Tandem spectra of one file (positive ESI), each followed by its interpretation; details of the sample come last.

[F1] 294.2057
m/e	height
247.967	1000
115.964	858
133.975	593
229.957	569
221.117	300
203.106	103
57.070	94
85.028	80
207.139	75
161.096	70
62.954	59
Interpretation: Best ion formula, uncertain: C17H28NO3+. The call may need more than this one scan. Much of the strong signal is not assigned to this ion. Retention 511 s.

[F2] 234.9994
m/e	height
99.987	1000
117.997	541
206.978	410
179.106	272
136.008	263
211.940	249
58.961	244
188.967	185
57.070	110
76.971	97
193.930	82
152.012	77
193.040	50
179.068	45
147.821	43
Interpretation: Reads as inorganic or metal-containing ion. Retention 513 s.

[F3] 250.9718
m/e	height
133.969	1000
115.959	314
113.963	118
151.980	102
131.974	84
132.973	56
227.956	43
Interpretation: Reads as inorganic or metal-containing ion. Retention 518 s.

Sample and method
Acquired on: Q Exactive Plus
Run details: run type: standard
Dataset: Staphylococcus aureus lipopeptides
